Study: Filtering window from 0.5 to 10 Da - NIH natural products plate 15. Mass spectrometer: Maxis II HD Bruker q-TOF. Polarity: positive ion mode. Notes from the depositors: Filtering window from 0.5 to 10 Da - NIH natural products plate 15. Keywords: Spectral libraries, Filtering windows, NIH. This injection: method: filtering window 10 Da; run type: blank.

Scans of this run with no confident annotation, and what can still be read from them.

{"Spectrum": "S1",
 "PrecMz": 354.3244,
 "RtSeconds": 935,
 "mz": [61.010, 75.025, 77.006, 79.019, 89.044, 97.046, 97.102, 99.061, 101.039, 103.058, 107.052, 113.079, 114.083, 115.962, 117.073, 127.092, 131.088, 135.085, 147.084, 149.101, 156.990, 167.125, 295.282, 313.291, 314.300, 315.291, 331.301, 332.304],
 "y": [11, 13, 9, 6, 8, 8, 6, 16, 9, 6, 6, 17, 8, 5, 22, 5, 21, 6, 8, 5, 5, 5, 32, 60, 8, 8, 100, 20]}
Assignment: No confident formula. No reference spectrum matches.

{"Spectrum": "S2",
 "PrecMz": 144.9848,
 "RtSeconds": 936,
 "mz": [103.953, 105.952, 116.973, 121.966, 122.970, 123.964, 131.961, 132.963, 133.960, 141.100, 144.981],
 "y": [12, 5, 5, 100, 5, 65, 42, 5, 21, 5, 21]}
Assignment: Likely inorganic or metal-containing ion. (p = 0.80)

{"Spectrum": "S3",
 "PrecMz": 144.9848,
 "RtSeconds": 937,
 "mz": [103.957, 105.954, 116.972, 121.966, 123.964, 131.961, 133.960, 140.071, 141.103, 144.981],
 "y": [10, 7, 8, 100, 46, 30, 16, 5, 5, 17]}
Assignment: Likely inorganic or metal-containing ion. (p = 0.80)

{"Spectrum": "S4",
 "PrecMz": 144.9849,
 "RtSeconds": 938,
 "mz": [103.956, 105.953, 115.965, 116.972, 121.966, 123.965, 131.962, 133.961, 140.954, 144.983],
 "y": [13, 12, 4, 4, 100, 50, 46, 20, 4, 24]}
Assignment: Likely inorganic or metal-containing ion. (p = 0.80)

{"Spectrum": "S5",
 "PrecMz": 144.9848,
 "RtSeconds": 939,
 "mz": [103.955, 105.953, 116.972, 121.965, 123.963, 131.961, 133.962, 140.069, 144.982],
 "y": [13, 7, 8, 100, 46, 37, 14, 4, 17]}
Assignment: Likely inorganic or metal-containing ion. (p = 0.80)

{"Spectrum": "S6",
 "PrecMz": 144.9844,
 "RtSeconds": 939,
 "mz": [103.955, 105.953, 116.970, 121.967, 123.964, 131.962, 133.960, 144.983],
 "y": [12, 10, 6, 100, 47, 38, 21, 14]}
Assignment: Likely inorganic or metal-containing ion. (p = 0.80)

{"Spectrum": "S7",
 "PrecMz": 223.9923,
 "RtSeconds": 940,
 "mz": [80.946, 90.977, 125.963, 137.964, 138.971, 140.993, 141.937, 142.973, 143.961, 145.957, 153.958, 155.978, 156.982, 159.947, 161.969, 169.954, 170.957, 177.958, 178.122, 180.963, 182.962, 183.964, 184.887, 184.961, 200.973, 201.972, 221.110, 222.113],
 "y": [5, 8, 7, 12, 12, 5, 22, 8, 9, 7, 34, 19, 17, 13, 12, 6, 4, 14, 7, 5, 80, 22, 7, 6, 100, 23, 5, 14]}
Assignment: Likely inorganic or metal-containing ion. (p = 0.80)

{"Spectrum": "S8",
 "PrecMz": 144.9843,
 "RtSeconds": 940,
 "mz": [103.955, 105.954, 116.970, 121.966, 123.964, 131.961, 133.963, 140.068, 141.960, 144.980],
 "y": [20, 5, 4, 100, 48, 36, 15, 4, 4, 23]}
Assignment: Likely inorganic or metal-containing ion. (p = 0.80)

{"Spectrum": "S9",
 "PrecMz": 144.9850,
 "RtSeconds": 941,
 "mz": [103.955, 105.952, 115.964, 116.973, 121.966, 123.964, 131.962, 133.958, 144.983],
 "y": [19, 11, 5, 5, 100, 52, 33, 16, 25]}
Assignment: Likely inorganic or metal-containing ion. (p = 0.80)

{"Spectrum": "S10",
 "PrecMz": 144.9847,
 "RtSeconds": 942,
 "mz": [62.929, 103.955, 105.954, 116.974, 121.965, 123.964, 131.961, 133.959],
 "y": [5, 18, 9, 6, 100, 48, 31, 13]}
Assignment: Likely inorganic or metal-containing ion. (p = 0.80)

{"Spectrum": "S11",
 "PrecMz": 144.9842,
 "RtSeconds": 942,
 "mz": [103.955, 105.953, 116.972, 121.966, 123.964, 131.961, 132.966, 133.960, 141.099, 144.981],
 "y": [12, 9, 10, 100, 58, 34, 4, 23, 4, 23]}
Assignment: Likely inorganic or metal-containing ion. (p = 0.80)

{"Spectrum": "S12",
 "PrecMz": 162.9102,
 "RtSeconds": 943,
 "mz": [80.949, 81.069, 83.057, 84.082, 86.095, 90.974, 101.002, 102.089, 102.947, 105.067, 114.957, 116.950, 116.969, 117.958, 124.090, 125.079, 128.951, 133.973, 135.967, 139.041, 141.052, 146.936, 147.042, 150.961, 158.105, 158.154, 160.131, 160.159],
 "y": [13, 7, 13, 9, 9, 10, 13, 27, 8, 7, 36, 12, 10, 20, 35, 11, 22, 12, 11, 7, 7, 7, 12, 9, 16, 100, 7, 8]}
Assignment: No confident formula. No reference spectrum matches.

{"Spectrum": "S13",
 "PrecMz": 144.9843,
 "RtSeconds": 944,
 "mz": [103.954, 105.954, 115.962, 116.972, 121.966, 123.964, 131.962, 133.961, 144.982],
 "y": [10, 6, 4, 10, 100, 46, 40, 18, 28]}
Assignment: Likely inorganic or metal-containing ion. (p = 0.80)

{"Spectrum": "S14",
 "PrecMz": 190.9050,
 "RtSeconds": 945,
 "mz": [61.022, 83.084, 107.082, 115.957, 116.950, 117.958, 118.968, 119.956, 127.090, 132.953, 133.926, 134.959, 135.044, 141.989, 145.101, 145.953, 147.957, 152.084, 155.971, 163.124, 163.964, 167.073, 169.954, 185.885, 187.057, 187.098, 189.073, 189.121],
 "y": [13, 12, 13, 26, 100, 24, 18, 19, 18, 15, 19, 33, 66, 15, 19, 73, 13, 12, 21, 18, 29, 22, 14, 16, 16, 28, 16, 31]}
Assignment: No confident formula. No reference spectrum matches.

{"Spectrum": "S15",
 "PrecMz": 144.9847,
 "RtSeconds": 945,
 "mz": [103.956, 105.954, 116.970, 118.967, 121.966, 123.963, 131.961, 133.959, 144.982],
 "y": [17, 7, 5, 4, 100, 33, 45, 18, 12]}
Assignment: Likely inorganic or metal-containing ion. (p = 0.80)

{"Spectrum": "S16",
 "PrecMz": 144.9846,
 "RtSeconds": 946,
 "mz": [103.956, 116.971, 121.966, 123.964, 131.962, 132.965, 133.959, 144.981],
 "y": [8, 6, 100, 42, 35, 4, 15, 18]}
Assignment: Likely inorganic or metal-containing ion. (p = 0.80)

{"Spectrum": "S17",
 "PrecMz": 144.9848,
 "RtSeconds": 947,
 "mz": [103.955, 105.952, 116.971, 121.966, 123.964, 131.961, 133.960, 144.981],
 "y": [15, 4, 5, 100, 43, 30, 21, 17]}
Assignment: Likely inorganic or metal-containing ion. (p = 0.80)

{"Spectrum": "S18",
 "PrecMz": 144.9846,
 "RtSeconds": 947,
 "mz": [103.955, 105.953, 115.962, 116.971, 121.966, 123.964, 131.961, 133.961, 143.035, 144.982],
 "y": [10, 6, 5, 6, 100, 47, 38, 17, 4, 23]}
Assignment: Likely inorganic or metal-containing ion. (p = 0.80)

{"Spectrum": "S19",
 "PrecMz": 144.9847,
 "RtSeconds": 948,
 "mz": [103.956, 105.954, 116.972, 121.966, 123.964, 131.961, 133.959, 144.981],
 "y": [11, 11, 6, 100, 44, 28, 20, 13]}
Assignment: Likely inorganic or metal-containing ion. (p = 0.80)
